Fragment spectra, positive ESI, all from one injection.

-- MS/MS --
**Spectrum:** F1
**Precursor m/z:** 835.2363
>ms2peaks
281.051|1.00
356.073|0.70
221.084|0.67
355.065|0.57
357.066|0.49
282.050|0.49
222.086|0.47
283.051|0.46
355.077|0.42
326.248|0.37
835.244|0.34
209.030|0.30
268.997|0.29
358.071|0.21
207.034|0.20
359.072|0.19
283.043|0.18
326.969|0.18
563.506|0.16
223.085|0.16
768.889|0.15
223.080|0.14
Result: Reads as siloxane background ion. Estimated probability 0.95. The spectrum may be mixed. Retention 1279 s. Collision energy 15.

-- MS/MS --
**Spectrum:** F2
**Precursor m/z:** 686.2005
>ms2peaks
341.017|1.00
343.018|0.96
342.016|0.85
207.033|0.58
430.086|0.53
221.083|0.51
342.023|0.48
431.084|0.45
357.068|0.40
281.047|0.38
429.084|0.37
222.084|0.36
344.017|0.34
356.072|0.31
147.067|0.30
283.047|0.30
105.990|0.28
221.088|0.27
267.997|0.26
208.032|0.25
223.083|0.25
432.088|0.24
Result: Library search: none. Formula: undetermined. Fragments with one fitting formula: 147.067 C7H7N4+. Retention 939 s. Collision energy 15.

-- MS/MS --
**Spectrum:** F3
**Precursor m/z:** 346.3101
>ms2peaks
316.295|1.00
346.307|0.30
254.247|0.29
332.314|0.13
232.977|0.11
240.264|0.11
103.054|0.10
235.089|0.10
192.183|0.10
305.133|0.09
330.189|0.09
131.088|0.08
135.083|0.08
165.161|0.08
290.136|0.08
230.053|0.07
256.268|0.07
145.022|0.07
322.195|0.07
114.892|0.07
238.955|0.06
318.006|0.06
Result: Ion formula probably C23H40NO+. A better scan would help confirm this. The spectrum may be mixed. Retention 1464 s. Collision energy 15.

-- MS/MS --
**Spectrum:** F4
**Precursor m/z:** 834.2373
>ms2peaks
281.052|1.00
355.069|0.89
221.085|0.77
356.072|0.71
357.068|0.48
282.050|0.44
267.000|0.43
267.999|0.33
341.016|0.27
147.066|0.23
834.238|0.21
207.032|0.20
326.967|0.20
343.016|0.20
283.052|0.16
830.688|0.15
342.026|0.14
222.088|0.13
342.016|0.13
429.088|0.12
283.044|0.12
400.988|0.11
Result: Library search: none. Formula: undetermined. Fragments with one fitting formula: 147.066 C6H11O4+. The spectrum may be mixed. Retention 910 s. Collision energy 15.

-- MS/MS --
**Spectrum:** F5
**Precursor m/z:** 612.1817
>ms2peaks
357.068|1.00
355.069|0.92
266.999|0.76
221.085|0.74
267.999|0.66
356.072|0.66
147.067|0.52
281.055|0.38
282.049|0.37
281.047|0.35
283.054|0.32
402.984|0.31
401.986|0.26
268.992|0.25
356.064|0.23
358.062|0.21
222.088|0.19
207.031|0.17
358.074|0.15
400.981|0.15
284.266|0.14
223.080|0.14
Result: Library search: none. Tentative formulas, best first: C21H36N5O12P2+ (score 0.12, explains 100%). Fragments with one fitting formula: 147.067 C7H7N4+. Retention 1038 s. Collision energy 15.

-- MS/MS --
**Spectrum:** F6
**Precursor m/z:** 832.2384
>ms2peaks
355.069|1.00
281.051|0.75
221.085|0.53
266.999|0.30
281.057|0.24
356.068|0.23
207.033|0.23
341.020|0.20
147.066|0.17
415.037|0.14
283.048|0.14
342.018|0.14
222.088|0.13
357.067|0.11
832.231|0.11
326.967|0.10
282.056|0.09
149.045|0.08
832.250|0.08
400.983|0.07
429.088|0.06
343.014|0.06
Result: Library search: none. Formula: undetermined. Fragments with one fitting formula: 149.045 C5H9O5+, 147.066 C6H11O4+. Retention 1310 s. Collision energy 15.

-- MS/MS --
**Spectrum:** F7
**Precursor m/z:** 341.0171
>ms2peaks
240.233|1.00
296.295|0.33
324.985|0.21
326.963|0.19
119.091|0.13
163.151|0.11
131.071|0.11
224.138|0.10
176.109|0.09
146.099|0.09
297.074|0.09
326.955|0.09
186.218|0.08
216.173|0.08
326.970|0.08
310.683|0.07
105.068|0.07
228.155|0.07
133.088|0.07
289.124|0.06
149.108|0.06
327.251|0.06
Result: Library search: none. Formula: undetermined. Fragments with one fitting formula: 131.071 C6H11O3+. Retention 1083 s. Collision energy 15.

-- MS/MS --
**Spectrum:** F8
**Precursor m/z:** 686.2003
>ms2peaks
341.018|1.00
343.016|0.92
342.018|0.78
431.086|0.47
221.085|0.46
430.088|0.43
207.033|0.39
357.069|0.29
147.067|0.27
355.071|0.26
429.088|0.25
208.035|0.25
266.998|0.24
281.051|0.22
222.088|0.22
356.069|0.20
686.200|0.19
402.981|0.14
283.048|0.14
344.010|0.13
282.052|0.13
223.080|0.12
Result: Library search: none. Formula: undetermined. Fragments with one fitting formula: 147.067 C7H7N4+. Retention 1001 s. Collision energy 15.

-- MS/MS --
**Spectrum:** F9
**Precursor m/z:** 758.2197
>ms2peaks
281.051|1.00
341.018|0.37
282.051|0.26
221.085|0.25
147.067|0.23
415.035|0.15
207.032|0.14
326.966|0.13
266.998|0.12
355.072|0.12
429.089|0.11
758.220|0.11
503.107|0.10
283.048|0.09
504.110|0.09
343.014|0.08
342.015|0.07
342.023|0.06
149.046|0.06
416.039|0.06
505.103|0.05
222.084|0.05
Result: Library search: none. Formula: undetermined. Fragments with one fitting formula: 149.046 C6H5N4O+, 147.067 C7H7N4+. Retention 1212 s. Collision energy 15.

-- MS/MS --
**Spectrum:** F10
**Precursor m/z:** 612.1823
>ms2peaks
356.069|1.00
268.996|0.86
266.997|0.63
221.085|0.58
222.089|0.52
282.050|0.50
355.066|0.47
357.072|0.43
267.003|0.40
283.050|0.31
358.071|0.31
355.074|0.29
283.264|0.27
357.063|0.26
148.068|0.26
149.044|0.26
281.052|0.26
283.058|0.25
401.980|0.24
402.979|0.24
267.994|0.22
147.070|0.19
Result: Reads as siloxane background ion. A better scan would help confirm this. Estimated probability 0.93. Retention 1358 s. Collision energy 15.

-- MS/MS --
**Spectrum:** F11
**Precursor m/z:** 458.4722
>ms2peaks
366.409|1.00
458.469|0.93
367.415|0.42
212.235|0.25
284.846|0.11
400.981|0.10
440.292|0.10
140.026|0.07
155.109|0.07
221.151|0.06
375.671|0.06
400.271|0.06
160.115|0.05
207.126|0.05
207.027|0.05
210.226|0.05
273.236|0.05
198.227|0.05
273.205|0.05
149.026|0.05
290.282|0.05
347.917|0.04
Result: Ion formula probably C32H60N+. A better scan would help confirm this. Retention 1489 s. Collision energy 15.

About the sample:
Mass spectrometer: Waters SYNAPT G2-S
